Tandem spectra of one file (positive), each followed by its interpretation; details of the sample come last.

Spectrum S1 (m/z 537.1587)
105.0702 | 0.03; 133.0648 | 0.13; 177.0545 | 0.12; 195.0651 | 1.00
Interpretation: Candidate ion formulas, none certain: C25H29O13+ (score 0.42, explains 100%). Eluted at 187 s.

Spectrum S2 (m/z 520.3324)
81.0704 | 0.05 C6H9+; 85.0289 | 0.05 C4H5O2+; 87.0447 | 0.09 C4H7O2+; 89.0602 | 1.00 C4H9O2+; 105.0704 | 0.04 C8H9+; 107.0857 | 0.03; 133.0860 | 0.60 C6H13O3+; 145.1014 | 0.04; 161.1326 | 0.03; 175.0395 | 0.04; 177.1120 | 0.12 C8H17O4+; 189.1273 | 0.06 C13H17O+; 191.0338 | 0.03; 193.0498 | 0.04; 201.1637 | 0.03; 207.0640 | 0.03; 207.1383 | 0.08 C13H19O2+; 208.0971 | 0.04; 215.0568 | 0.17; 224.0621 | 0.17; 296.0833 | 0.11; 327.0904 | 0.06; 327.1282 | 0.05; 429.1067 | 0.11; 503.3067 | 0.05 C22H47O12+
Interpretation: [M+NH4]+ of C22H46O12, probably undecaethylene glycol, OCCOCCOCCOCCOCCOCCOCCOCCOCCOCCOCCO. Eluted at 191 s.
Possible structures for C22H46O12 [M+NH4]+ (probability): undecaethylene glycol, OCCOCCOCCOCCOCCOCCOCCOCCOCCOCCOCCO (0.76) | not listed (0.24)

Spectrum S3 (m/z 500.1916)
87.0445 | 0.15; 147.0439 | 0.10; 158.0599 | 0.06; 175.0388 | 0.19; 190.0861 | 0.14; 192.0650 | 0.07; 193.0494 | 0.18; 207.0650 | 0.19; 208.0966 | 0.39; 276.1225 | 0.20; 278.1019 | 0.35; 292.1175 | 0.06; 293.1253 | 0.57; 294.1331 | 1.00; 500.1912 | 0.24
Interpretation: By mass alone: 158.0599 C10H8NO+, 87.0445 C4H7O2+. Eluted at 200 s.

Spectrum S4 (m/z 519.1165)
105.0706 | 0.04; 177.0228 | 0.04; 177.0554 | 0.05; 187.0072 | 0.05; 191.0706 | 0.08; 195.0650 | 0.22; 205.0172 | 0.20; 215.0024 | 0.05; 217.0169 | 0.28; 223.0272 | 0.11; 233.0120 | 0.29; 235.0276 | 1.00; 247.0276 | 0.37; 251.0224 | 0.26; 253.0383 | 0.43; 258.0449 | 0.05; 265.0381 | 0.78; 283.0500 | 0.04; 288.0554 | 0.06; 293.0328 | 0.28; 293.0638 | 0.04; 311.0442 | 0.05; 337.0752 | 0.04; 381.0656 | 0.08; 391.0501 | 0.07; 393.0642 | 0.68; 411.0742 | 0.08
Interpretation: Candidate ion formulas, none certain: C21H27O13S+ (score 0.55, explains 95%). Assuming C21H27O13S+: fragments: 411.0742 C18H19O9S+, 393.0642 C18H17O8S+, 391.0501 C18H15O8S+, 381.0656 C17H17O8S+, 311.0442 C10H15O9S+, 293.0328 C10H13O8S+, 265.0381 C9H13O7S+, 253.0383 C8H13O7S+, 251.0224 C8H11O7S+, 247.0276 C9H11O6S+, 235.0276 C8H11O6S+, 233.0120 C8H9O6S+, 223.0272 C7H11O6S+, 217.0169 C8H9O5S+, 205.0172 C7H9O5S+, 195.0650 C10H11O4+, 191.0706 C11H11O3+, 187.0072 C7H7O4S+, 177.0554 C10H9O3+. Eluted at 202 s.

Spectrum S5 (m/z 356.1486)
79.0548 | 0.05 C6H7+; 103.0545 | 0.26 C8H7+; 107.0494 | 0.10 C7H7O+; 131.0491 | 0.15 C9H7O+; 149.0598 | 0.01; 158.0600 | 0.02 C10H8NO+; 190.0861 | 0.03 C11H12NO2+; 208.0966 | 0.31 C11H14NO3+; 338.1393 | 0.01; 356.1488 | 1.00 precursor
Interpretation: Likely formula C20H21NO5 ([M+H]+, ion C20H22NO5+). Eluted at 207 s.

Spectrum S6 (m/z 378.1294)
81.0704 | 0.18 C6H9+; 93.0703 | 0.09 C7H9+; 95.0857 | 0.08 C7H11+; 97.1017 | 0.05 C7H13+; 123.1169 | 0.28 C9H15+; 123.9930 | 0.03; 147.0441 | 0.04; 151.1114 | 0.06 C10H15O+; 153.0910 | 0.12 C9H13O2+; 169.1224 | 0.07 C10H17O2+; 175.0390 | 0.06 C10H7O3+; 181.0854 | 0.20 C10H13O3+; 193.0493 | 0.07 C10H9O4+; 193.8660 | 0.05; 207.0666 | 0.08 C11H11O4+; 248.0615 | 0.13; 294.1493 | 0.04 C19H20NO2+; 316.1303 | 1.00 C18H20O5+•; 334.1409 | 0.52; 378.1303 | 0.12 precursor
Interpretation: Ion formula probably C20H21NNaO5+. This ion alone may not settle the call. Eluted at 208 s.

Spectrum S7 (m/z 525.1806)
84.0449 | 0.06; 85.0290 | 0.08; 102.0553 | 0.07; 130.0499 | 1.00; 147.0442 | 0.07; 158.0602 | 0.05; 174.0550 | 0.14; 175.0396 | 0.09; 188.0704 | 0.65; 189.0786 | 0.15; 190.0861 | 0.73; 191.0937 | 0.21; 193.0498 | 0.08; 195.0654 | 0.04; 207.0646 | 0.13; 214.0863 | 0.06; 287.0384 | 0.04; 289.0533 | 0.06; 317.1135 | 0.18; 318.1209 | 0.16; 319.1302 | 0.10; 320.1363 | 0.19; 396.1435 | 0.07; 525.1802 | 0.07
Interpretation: By mass alone: 130.0499 C5H8NO3+, 102.0553 C4H8NO2+, 85.0290 C4H5O2+, 84.0449 C4H6NO+. Eluted at 216 s.

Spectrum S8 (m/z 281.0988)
134.0602 | 0.07; 135.0638 | 0.06; 147.0420 | 0.07 C7H8NaO2+; 173.0578 | 0.05 C9H10NaO2+; 174.0919 | 0.06; 175.0946 | 0.22; 202.0871 | 0.05; 203.0893 | 0.31; 207.0647 | 0.10 C11H11O4+; 217.0470 | 1.00; 231.0627 | 0.05; 234.1126 | 0.04; 235.1155 | 0.55; 249.0731 | 0.75 C11H14NaO5+; 263.0884 | 0.28; 263.1120 | 0.03; 281.0991 | 0.20 precursor
Interpretation: Ion formula probably C12H18NaO6+. This scan alone may not settle the call. Eluted at 216 s.

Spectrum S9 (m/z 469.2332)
81.0706 | 0.02 C6H9+; 86.0972 | 0.03 C5H12N+; 95.0862 | 0.02 C7H11+; 97.0290 | 0.02 C5H5O2+; 103.0548 | 0.05 C8H7+; 105.0704 | 0.10 C8H9+; 107.0860 | 0.02 C8H11+; 109.1017 | 0.02 C8H13+; 119.0858 | 0.03 C9H11+; 120.0813 | 0.06 C8H10N+; 121.1013 | 0.02 C9H13+; 133.1012 | 0.02 C10H13+; 135.1163 | 0.02 C10H15+; 146.0597 | 0.07 C9H8NO+; 158.0597 | 0.03 C10H8NO+; 159.1174 | 0.03 C12H15+; 189.1643 | 0.03 C14H21+; 190.0859 | 0.13 C11H12NO2+; 199.1478 | 0.02 C15H19+; 205.1578 | 0.02; 208.0967 | 0.17 C11H14NO3+; 217.1577 | 0.03; 221.0057 | 0.04; 222.1125 | 0.22 C12H16NO3+; 253.0478 | 0.02; 375.1203 | 0.03; 379.1498 | 0.02; 389.1371 | 0.02; 391.1186 | 0.02; 407.1472 | 0.07; 419.1098 | 0.03; 423.2308 | 0.03; 433.1262 | 0.06; 451.1406 | 0.08; 451.3200 | 0.02; 469.2329 | 1.00 precursor
Interpretation: Ion formula probably C26H33N2O6+. Eluted at 217 s.

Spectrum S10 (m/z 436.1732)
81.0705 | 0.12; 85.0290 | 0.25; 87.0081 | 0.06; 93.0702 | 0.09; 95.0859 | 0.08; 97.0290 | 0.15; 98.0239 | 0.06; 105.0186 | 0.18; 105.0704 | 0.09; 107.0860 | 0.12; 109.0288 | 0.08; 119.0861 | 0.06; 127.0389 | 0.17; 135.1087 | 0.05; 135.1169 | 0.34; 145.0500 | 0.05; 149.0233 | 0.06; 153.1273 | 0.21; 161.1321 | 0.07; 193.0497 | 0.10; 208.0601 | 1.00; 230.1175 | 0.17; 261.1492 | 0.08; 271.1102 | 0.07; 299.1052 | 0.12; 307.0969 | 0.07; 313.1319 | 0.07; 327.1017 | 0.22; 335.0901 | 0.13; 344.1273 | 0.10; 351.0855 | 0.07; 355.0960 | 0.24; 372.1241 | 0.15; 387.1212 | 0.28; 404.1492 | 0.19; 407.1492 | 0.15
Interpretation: Losses from the precursor: CH4O to 404.1492. By mass alone: 153.1273 C10H17O+, 149.0233 C8H5O3+, 145.0500 C6H9O4+, 135.1169 C10H15+, 127.0389 C6H7O3+, 119.0861 C9H11+, 109.0288 C6H5O2+, 107.0860 C8H11+, 105.0704 C8H9+, 105.0186 C3H5O4+, 98.0239 C4H4NO2+, 97.0290 C5H5O2+, 95.0859 C7H11+, 93.0702 C7H9+, 87.0081 C3H3O3+, 85.0290 C4H5O2+, 81.0705 C6H9+. Eluted at 217 s.

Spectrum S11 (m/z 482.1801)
87.0446 | 0.13 C4H7O2+; 91.0548 | 0.05 C7H7+; 98.0607 | 0.04 C5H8NO+; 147.0437 | 0.06 C9H7O2+; 158.0604 | 0.08 C10H8NO+; 159.0804 | 0.06 C11H11O+; 163.0396 | 0.11 C9H7O3+; 175.0390 | 0.10 C10H7O3+; 177.0549 | 0.06 C10H9O3+; 180.0419 | 0.05; 188.0704 | 0.04 C11H10NO2+; 189.0547 | 0.07 C11H9O3+; 190.0859 | 0.23 C11H12NO2+; 193.0495 | 0.13 C10H9O4+; 195.0652 | 0.07 C10H11O4+; 207.0655 | 0.09 C11H11O4+; 223.0600 | 1.00 C11H11O5+; 259.0757 | 0.08 C18H11O2+; 273.0991 | 0.07; 274.1070 | 0.26 C15H16NO4+; 275.1147 | 0.14; 276.0922 | 0.05; 276.1228 | 0.66 C15H18NO4+; 277.1313 | 0.09; 285.0741 | 0.05; 287.0701 | 0.10 C19H11O3+; 291.1027 | 0.07 C19H15O3+; 292.1190 | 0.07 C15H18NO5+; 315.0655 | 0.07; 319.0956 | 0.21; 347.0910 | 0.62; 351.1227 | 0.04 C21H19O5+; 359.1370 | 0.26 C19H21NO6+•; 379.1190 | 0.13 C22H19O6+; 450.1537 | 0.13; 482.1804 | 0.49 precursor
Interpretation: Ion formula probably C26H28NO8+. Eluted at 217 s.

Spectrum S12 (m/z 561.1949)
85.0290 | 0.03; 195.0658 | 0.04; 217.0473 | 0.05 C10H10NaO4+; 259.0580 | 0.07 C12H12NaO5+; 289.0683 | 0.08 C13H14NaO6+; 319.0785 | 0.13 C14H16NaO7+; 379.1000 | 1.00 C16H20NaO9+; 561.1948 | 0.47 precursor
Interpretation: Likely formula C26H34O12 ([M+Na]+, ion C26H34NaO12+). Eluted at 219 s.

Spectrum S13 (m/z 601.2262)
81.0707 | 0.05 C6H9+; 93.0702 | 0.06 C7H9+; 95.0862 | 0.06 C7H11+; 121.0650 | 0.10 C8H9O+; 133.1021 | 0.06 C10H13+; 149.0602 | 0.18 C9H9O2+; 150.0639 | 0.08; 177.1646 | 0.05 C13H21+; 187.1487 | 0.07 C14H19+; 193.0495 | 0.06 C10H9O4+; 195.0653 | 0.24 C10H11O4+; 203.1798 | 0.08 C15H23+; 211.0614 | 0.06 C10H11O5+; 212.0653 | 0.05; 214.8515 | 0.04; 217.0487 | 0.05; 217.1591 | 0.07 C15H21O+; 259.0584 | 0.07 C12H12NaO5+; 319.0802 | 0.11 C14H16NaO7+; 349.0892 | 0.07 C15H18NaO8+; 379.1017 | 0.13 C16H20NaO9+; 386.2377 | 0.05; 409.1812 | 0.07 C28H25O3+; 557.2355 | 0.09 C28H38NaO10+; 584.5334 | 0.05; 601.2249 | 1.00 precursor
Interpretation: Likely formula C29H38O12 ([M+Na]+, ion C29H38NaO12+). This scan alone may not settle the call. Eluted at 230 s.

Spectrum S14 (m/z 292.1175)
146.0598 | 0.06 C9H8NO+; 174.0549 | 0.10 C10H8NO2+; 192.0654 | 0.33 C10H10NO3+; 251.0879 | 0.03; 260.0916 | 0.15 C14H14NO4+; 278.1020 | 1.00 C14H16NO5+; 292.1174 | 0.18 precursor
Interpretation: Likely formula C15H17NO5 ([M+H]+, ion C15H18NO5+). Eluted at 232 s.

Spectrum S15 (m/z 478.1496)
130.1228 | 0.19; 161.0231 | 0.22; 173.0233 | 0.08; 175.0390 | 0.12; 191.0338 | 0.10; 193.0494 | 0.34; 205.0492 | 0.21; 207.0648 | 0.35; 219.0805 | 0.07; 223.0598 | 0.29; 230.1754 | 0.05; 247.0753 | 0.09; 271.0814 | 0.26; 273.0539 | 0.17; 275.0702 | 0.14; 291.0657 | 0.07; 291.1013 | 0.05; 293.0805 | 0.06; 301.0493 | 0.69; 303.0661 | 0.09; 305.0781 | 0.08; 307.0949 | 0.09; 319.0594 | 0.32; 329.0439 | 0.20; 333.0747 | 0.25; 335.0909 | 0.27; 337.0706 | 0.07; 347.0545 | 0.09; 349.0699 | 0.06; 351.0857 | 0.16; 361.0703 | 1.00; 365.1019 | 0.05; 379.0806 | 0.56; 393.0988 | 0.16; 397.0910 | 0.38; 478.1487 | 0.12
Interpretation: Losses from the precursor: C8H13NO5 to 275.0702. By mass alone: 130.1228 C7H16NO+. Eluted at 246 s.

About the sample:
Species: Stachytarpheta cayennensis
MS platform: Q Exactive
Sample metadata: method: C18 reverse phase, positive mode, Q Exactive; extract: methanol-water (4:1); material: plant; latitude and longitude as deposited: 21.63 N, 158.04 W
Data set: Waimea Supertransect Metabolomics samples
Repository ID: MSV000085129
